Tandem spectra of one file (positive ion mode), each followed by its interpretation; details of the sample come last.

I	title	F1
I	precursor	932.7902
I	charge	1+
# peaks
95.0488 ... 8% (C6H7O+), 95.0852 ... 29% (C7H11+), 97.1008 ... 9% (C7H13+)
105.0695 ... 9% (C8H9+), 107.0852 ... 14% (C8H11+), 109.1008 ... 17% (C8H13+)
119.0852 ... 7% (C9H11+), 121.1008 ... 24% (C9H13+), 123.1164 ... 7% (C9H15+)
131.0851 ... 6% (C10H11+), 133.1007 ... 5%, 135.1165 ... 20% (C10H15+)
139.1113 ... 5% (C9H15O+), 147.1165 ... 7% (C11H15+), 149.1321 ... 15% (C11H17+)
151.1114 ... 6% (C10H15O+), 161.1321 ... 7% (C12H17+), 163.1477 ... 8% (C12H19+)
243.2103 ... 7% (C18H27+), 247.2418 ... 6% (C18H31+), 261.2209 ... 22% (C18H29O+)
265.2522 ... 15% (C18H33O+), 277.2159 ... 30% (C18H29O2+), 317.2465 ... 6% (C21H33O2+)
339.2894 ... 17% (C21H39O3+), 493.3898 ... 6%, 525.4661 ... 5% (C36H61O2+)
531.4031 ... 5% (C33H55O5+), 597.4872 ... 8%, 599.5027 ... 48% (C39H67O4+)
601.5179 ... 10% (C39H69O4+), 603.5340 ... 100% (C39H71O4+), 613.4804 ... 5%
615.4979 ... 68% (C39H67O5+), 863.7470 ... 8%, 881.7581 ... 15%
END
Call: Ion C57H106NO8+, likely [M+NH4]+ of C57H102O8; structure open. Likely class: Glycerolipids. Estimated probability 0.97. Retention 632 s. CE 35.

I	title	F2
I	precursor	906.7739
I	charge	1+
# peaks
93.0695 ... 13% (C7H9+), 95.0852 ... 20% (C7H11+), 97.1009 ... 5% (C7H13+)
105.0696 ... 5% (C8H9+), 107.0852 ... 8% (C8H11+), 109.1007 ... 11% (C8H13+)
119.0851 ... 7% (C9H11+), 121.1008 ... 11% (C9H13+), 123.1165 ... 6% (C9H15+)
135.1164 ... 9% (C10H15+), 147.1164 ... 5% (C11H15+), 149.1321 ... 8% (C11H17+)
151.1116 ... 4% (C10H15O+), 161.1322 ... 6% (C12H17+), 173.1321 ... 4%
241.1946 ... 4% (C18H25+), 243.2103 ... 7% (C18H27+), 247.2412 ... 5% (C18H31+)
259.2060 ... 7% (C18H27O+), 261.2210 ... 18% (C18H29O+), 265.2518 ... 6% (C18H33O+)
277.2159 ... 27% (C18H29O2+), 313.2737 ... 12% (C19H37O3+), 317.2469 ... 4% (C21H33O2+)
339.2896 ... 13% (C21H39O3+), 573.4869 ... 24% (C37H65O4+), 575.5048 ... 4%
577.5186 ... 100% (C37H69O4+), 589.4816 ... 26% (C37H65O5+), 599.5026 ... 23%
603.5347 ... 18% (C39H71O4+), 605.4815 ... 5%, 615.4973 ... 41%
633.5104 ... 4%, 837.7314 ... 8%, 855.7434 ... 11%
END
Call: Best ion formula, uncertain: C55H104NO8+. Retention 636 s. CE 35.

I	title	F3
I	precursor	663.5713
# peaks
81.0695 ... 13% (C6H9+), 83.0852 ... 4% (C6H11+), 93.0695 ... 5% (C7H9+)
95.0852 ... 9% (C7H11+), 97.1007 ... 3%, 105.0695 ... 5% (C8H9+)
107.0851 ... 5% (C8H11+), 109.1007 ... 11% (C8H13+), 119.0852 ... 3%
121.1008 ... 6% (C9H13+), 123.1163 ... 4%, 133.1007 ... 6%
135.1164 ... 11% (C10H15+), 147.1164 ... 20% (C11H15+), 149.1320 ... 9% (C11H17+)
161.1320 ... 20% (C12H17+), 163.1475 ... 3%, 175.1477 ... 7% (C13H19+)
179.1424 ... 3%, 189.1636 ... 3%, 203.1790 ... 4% (C15H23+)
215.1789 ... 5% (C16H23+), 217.1945 ... 3%, 229.1947 ... 3%
243.2103 ... 5% (C18H27+), 259.2417 ... 3%, 277.2158 ... 25% (C18H29O2+)
287.2731 ... 5% (C21H35+), 295.2263 ... 18% (C18H31O3+), 327.0777 ... 12%
369.3520 ... 100% (C27H45+), 383.1412 ... 16%, 439.2035 ... 21%
495.2659 ... 37%, 551.3284 ... 24%, 607.3913 ... 24%
END
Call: Ion C45H75O3+, likely [M+H]+ of C45H74O3; structure open. Likely class: Steroids and steroid derivatives. Estimated probability 0.92. Retention 634 s. CE 35.
Possible structures for C45H74O3 [M+H]+ (probability): CCCCCCCc1ccc(CCCCCCC(=O)OC2CCC3(C)C(=CCC4C3CCC3(C)C(C(C)CCCC(C)C)CCC43)C2)o1 (0.10); CCCCCc1ccc(CCCCCCCCC(=O)OC2CCC3(C)C(=CCC4C3CCC3(C)C(C(C)CCCC(C)C)CCC43)C2)o1 (0.05); CCCCCc1oc(CCCCCCC(=O)OC2CCC3(C)C(=CCC4C3CCC3(C)C(C(C)CCCC(C)C)CCC43)C2)c(C)c1C (0.04); something else (0.81)

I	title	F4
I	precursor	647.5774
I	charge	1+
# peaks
81.0697 ... 35% (C6H9+), 89.0594 ... 11%, 91.0539 ... 7% (C7H7+)
93.0698 ... 9% (C7H9+), 95.0852 ... 23% (C7H11+), 97.1011 ... 8% (C7H13+)
105.0697 ... 7% (C8H9+), 107.0853 ... 10% (C8H11+), 109.1009 ... 22% (C8H13+)
119.0853 ... 13% (C9H11+), 121.1009 ... 12% (C9H13+), 123.1165 ... 6% (C9H15+)
131.0853 ... 11% (C10H11+), 133.0857 ... 6%, 133.1011 ... 8%
135.1165 ... 14% (C10H15+), 145.1008 ... 10% (C11H13+), 147.1165 ... 32% (C11H15+)
149.1323 ... 12% (C11H17+), 159.1167 ... 11% (C12H15+), 161.1321 ... 17% (C12H17+)
175.1476 ... 11% (C13H19+), 187.1483 ... 7% (C14H19+), 189.1631 ... 7% (C14H21+)
215.1791 ... 8% (C16H23+), 235.0515 ... 13%, 279.2316 ... 37% (C18H31O2+)
291.1145 ... 7%, 347.1772 ... 11%, 359.2940 ... 16% (C24H39O2+)
367.3361 ... 18% (C27H43+), 369.3522 ... 77% (C27H45+), 385.3106 ... 8% (C26H41O2+)
441.2917 ... 18%, 591.3938 ... 6%, 647.5764 ... 100% (precursor)
END
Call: A weak lead: CE 18:3, C45H74O2, [M+H]+. Estimated probability 0.55. Retention 636 s. CE 35.

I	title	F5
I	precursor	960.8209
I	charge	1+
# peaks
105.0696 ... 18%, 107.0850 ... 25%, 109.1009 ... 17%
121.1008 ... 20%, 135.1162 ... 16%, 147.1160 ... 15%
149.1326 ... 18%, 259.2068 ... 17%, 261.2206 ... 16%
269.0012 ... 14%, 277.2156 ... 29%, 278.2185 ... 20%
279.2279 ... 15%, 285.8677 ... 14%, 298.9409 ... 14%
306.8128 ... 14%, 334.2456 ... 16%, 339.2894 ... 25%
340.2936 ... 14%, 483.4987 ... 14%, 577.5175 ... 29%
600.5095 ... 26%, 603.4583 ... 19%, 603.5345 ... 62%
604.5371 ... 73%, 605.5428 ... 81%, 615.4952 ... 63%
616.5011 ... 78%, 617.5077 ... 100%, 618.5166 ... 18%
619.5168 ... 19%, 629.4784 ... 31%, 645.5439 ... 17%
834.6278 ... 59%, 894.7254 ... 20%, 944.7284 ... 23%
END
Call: Best ion formula, uncertain: C59H110NO8+. Retention 635 s. CE 35.

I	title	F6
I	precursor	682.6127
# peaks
81.0697 ... 6% (C6H9+), 83.0853 ... 5% (C6H11+), 85.1009 ... 5% (C6H13+)
87.0438 ... 12% (C4H7O2+), 89.0594 ... 57%, 90.0630 ... 4%
93.0697 ... 3%, 95.0853 ... 9% (C7H11+), 97.1008 ... 5% (C7H13+)
109.1009 ... 8% (C8H13+), 111.1166 ... 3%, 117.0905 ... 4% (C6H13O2+)
123.1167 ... 4% (C9H15+), 131.0701 ... 3%, 133.0856 ... 30%
133.1010 ... 5%, 134.0891 ... 5%, 135.1165 ... 9% (C10H15+)
147.1166 ... 13% (C11H15+), 149.1321 ... 6% (C11H17+), 159.1162 ... 3%
161.1321 ... 13% (C12H17+), 175.1480 ... 7% (C13H19+), 177.1119 ... 15%
189.1635 ... 5% (C14H21+), 199.1250 ... 4%, 221.1382 ... 4%
233.2265 ... 3%, 243.2105 ... 6% (C18H27+), 247.2412 ... 5% (C18H31+)
257.2259 ... 5% (C19H29+), 259.2407 ... 4%, 367.3358 ... 13% (C27H43+)
369.3253 ... 3%, 369.3519 ... 100% (C27H45+), 647.5742 ... 6% (C45H75O2+ (loss of H2O + NH3))
END
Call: Likely the lipid CE 18:2;O (C45H76O3, [M+NH4]+). Estimated probability 0.86. The spectrum may be mixed. Retention 634 s. CE 35.

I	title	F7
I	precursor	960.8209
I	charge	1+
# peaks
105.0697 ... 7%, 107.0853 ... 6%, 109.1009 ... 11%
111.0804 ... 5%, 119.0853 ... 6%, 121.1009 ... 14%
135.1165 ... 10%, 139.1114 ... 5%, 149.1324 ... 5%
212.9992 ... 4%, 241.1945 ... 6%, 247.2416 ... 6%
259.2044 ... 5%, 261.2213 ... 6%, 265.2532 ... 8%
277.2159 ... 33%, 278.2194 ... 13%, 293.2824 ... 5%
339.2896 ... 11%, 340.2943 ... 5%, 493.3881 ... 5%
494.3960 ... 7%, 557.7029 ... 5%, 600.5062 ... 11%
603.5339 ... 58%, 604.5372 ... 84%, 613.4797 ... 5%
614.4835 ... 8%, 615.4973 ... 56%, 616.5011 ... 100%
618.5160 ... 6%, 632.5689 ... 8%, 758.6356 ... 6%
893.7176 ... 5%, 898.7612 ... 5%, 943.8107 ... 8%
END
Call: Best ion formula, uncertain: C59H110NO8+. A better scan would help confirm this. Retention 632 s. CE 35.

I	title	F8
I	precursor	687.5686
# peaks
80.0542 ... 1%, 87.0439 ... 1% (C4H7O2+), 89.0595 ... 6%
117.0910 ... 1% (C6H13O2+), 133.0857 ... 4%, 147.1167 ... 1% (C11H15+)
177.1117 ... 1%, 191.9790 ... 1%, 301.2134 ... 5% (C18H30NaO2+)
319.2241 ... 17% (C18H32NaO3+), 325.1595 ... 1%, 369.3516 ... 1% (C27H45+)
401.9254 ... 1%, 687.5682 ... 100% (precursor)
END
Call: Best ion formula, uncertain: C45H76NaO3+. Estimated probability 0.53. Retention 634 s. CE 35.

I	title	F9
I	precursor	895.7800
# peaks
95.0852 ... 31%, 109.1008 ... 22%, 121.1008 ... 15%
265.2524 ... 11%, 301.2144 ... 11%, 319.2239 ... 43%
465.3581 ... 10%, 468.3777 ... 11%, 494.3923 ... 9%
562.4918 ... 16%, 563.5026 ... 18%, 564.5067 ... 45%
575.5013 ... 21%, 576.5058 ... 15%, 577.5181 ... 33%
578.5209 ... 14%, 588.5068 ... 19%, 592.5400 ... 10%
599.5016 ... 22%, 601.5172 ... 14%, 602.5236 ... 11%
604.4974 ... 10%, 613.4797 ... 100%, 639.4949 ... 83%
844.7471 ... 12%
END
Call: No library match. No formula scored well. Fragments with one fitting formula: 121.1008 C9H13+, 109.1008 C8H13+, 95.0852 C7H11+. The spectrum may be mixed. Retention 632 s. CE 35.

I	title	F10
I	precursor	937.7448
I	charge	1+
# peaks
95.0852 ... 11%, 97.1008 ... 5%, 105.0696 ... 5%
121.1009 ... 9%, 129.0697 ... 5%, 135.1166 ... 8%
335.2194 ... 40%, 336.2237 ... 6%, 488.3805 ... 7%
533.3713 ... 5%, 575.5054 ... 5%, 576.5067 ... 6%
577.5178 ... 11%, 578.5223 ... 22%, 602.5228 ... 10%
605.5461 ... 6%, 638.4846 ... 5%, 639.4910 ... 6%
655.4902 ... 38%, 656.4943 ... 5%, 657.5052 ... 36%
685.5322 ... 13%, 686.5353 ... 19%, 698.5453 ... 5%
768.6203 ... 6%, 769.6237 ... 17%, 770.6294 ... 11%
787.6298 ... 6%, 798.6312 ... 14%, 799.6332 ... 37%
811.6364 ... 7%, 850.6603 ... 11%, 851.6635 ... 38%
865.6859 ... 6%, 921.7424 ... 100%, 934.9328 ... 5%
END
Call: Best ion formula, uncertain: C57H102NaO8+. Some main peaks are unassigned, so the spectrum may be mixed. Retention 633 s. CE 35.

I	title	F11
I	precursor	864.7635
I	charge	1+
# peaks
93.0695 ... 9% (C7H9+), 95.0852 ... 19% (C7H11+), 97.1009 ... 5% (C7H13+)
107.0852 ... 6% (C8H11+), 109.1008 ... 9% (C8H13+), 119.0852 ... 4%
121.1008 ... 8% (C9H13+), 123.1165 ... 6% (C9H15+), 131.0853 ... 4%
133.1007 ... 4%, 135.1165 ... 7% (C10H15+), 149.1321 ... 6% (C11H17+)
163.1478 ... 5% (C12H19+), 243.2103 ... 12% (C18H27+), 261.2209 ... 31% (C18H29O+)
313.2734 ... 15% (C19H37O3+), 317.2469 ... 5% (C21H33O2+), 339.2896 ... 4%
499.4508 ... 6%, 545.4564 ... 5%, 547.4714 ... 17% (C35H63O4+)
549.4873 ... 32% (C35H65O4+), 550.4902 ... 4%, 551.5023 ... 41% (C35H67O4+)
563.4672 ... 4% (C35H63O5+), 564.4694 ... 6%, 565.4744 ... 5%
573.4870 ... 100%, 575.5027 ... 12% (C37H67O4+), 577.5177 ... 28% (C37H69O4+)
589.4822 ... 4%, 590.4858 ... 8%, 591.4905 ... 12%
601.5184 ... 9%, 811.7162 ... 10% (C53H95O5+ (loss of 2 H2O + NH3)), 829.7272 ... 18% (C53H97O6+ (loss of H2O + NH3))
END
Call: Ion formula C53H102NO7+; adduct and structure open. Likely class: Glycerolipids. Estimated probability 0.94. Retention 633 s. CE 35.

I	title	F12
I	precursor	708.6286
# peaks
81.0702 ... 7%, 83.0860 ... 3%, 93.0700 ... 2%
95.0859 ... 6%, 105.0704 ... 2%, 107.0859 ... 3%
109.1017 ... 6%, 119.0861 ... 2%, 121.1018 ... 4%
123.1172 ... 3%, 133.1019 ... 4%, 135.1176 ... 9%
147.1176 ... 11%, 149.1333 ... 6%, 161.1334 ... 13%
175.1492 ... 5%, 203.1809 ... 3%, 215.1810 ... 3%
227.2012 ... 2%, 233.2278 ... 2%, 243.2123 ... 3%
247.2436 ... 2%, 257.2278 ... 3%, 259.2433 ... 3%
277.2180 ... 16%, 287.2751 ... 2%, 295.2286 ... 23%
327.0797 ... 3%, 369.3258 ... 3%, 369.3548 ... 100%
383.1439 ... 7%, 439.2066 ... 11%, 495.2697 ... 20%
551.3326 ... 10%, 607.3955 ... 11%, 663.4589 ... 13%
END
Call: Best ion formula, uncertain: C47H82NO3+. Retention 636 s. CE 35.

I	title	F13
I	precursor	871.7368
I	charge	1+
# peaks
91.0539 ... 7% (C7H7+), 93.0695 ... 10% (C7H9+), 95.0851 ... 21% (C7H11+)
105.0696 ... 8% (C8H9+), 107.0851 ... 10% (C8H11+), 109.1007 ... 10% (C8H13+)
121.1008 ... 12% (C9H13+), 133.1005 ... 7%, 135.1165 ... 12% (C10H15+)
147.1165 ... 9% (C11H15+), 149.1319 ... 10% (C11H17+), 151.1112 ... 10% (C10H15O+)
161.1320 ... 12% (C12H17+), 163.1476 ... 6% (C12H19+), 179.1425 ... 13% (C12H19O+)
243.2104 ... 10% (C18H27+), 261.2207 ... 30% (C18H29O+), 277.2156 ... 43% (C18H29O2+)
278.2188 ... 16%, 295.2264 ... 8% (C18H31O3+), 313.2733 ... 12% (C19H37O3+)
317.2465 ... 11% (C21H33O2+), 339.2889 ... 10% (C21H39O3+), 351.2527 ... 14% (C21H35O4+)
352.2558 ... 11%, 573.4866 ... 46% (C37H65O4+), 575.5023 ... 9% (C37H67O4+)
577.5181 ... 67% (C37H69O4+), 578.5215 ... 27%, 589.4814 ... 43% (C37H65O5+)
590.4851 ... 92%, 599.5023 ... 46% (C39H67O4+), 615.4963 ... 44% (C39H67O5+)
616.5009 ... 100%, 837.7295 ... 14%, 855.7413 ... 28%
END
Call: Best ion formula, uncertain: C55H99O7+. Likely class: Glycerolipids. A better scan would help confirm this. Estimated probability 0.87. Retention 635 s. CE 35.

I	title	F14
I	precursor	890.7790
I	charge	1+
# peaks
93.0696 ... 15% (C7H9+), 95.0852 ... 24% (C7H11+), 97.1009 ... 6% (C7H13+)
105.0695 ... 5% (C8H9+), 107.0852 ... 12% (C8H11+), 109.1009 ... 11% (C8H13+)
119.0852 ... 5% (C9H11+), 121.1008 ... 17% (C9H13+), 123.1166 ... 7% (C9H15+)
131.0852 ... 7% (C10H11+), 133.1009 ... 7%, 135.1165 ... 12% (C10H15+)
145.1008 ... 6% (C11H13+), 149.1322 ... 11% (C11H17+), 159.1165 ... 7% (C12H15+)
161.1322 ... 6% (C12H17+), 163.1478 ... 11% (C12H19+), 173.1322 ... 5% (C13H17+)
243.2104 ... 29% (C18H27+), 261.2209 ... 73% (C18H29O+), 265.2520 ... 8% (C18H33O+)
313.2733 ... 14% (C19H37O3+), 317.2473 ... 17% (C21H33O2+), 339.2894 ... 12% (C21H39O3+)
525.4661 ... 6%, 573.4871 ... 89% (C37H65O4+), 575.5029 ... 16% (C37H67O4+)
577.5182 ... 89% (C37H69O4+), 589.4802 ... 7% (C37H65O5+), 591.4916 ... 7%
599.5027 ... 100%, 601.5176 ... 8% (C39H69O4+), 603.5338 ... 10% (C39H71O4+)
617.5102 ... 5% (C39H69O5+), 837.7315 ... 18% (C55H97O5+ (loss of 2 H2O + NH3)), 855.7415 ... 56% (C55H99O6+ (loss of H2O + NH3))
END
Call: Ion formula C55H104NO7+; adduct and structure open. Likely class: Glycerolipids. Estimated probability 0.96. Retention 635 s. CE 35.

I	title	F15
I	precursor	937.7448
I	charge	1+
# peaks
95.0852 ... 16% (C7H11+), 109.1009 ... 11% (C8H13+), 265.2523 ... 7% (C18H33O+)
267.2103 ... 6% (C20H27+), 295.7922 ... 5%, 335.2195 ... 32% (C18H32NaO4+)
403.0408 ... 6%, 487.3754 ... 9%, 541.3854 ... 9%
569.4153 ... 16% (C34H58NaO5+), 576.5048 ... 8%, 577.5173 ... 12%
578.5225 ... 25%, 602.5231 ... 10%, 603.5337 ... 9% (C39H71O4+)
604.5367 ... 6%, 625.5165 ... 16%, 639.4960 ... 12%
655.4895 ... 31%, 657.5057 ... 44%, 698.5457 ... 8%
768.6193 ... 10%, 769.6227 ... 15%, 770.6315 ... 12%
795.6497 ... 10% (C51H87O6+), 799.6338 ... 28%, 823.6424 ... 45% (C50H88NaO7+)
837.6569 ... 11% (C51H90NaO7+), 839.6730 ... 6%, 850.6588 ... 6%
851.6708 ... 81%, 865.6882 ... 14%, 893.7094 ... 8%
904.7452 ... 9%, 921.7454 ... 100%, 922.7524 ... 7%
END
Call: Ion formula C57H102NaO8+; adduct and structure open. Likely class: Glycerolipids. This ion alone may not settle the call. Estimated probability 0.92. Retention 636 s. CE 35.

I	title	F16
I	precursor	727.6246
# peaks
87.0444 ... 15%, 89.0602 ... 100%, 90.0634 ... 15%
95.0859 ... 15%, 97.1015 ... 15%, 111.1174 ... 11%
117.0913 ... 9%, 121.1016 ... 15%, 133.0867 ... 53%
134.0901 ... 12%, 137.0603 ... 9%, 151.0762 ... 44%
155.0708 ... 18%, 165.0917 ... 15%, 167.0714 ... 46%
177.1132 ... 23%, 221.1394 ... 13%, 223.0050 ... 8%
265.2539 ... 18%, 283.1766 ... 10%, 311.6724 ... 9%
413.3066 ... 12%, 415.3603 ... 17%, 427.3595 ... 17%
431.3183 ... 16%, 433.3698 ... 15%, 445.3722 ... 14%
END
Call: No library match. No formula scored well. Fragments with one fitting formula: 117.0913 C6H13O2+, 97.1015 C7H13+, 95.0859 C7H11+, 89.0602 C4H9O2+, 87.0444 C4H7O2+. Possible markers: 89.0602 (polyethylene glycol unit). The spectrum may be mixed. Retention 635 s. CE 35.

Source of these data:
Acquired on: Obitrap ID-X Tribrid
This injection: method: reversed-phase C18, positive ESI, lipidomics; run type: pooled QC; material: Bone
Project: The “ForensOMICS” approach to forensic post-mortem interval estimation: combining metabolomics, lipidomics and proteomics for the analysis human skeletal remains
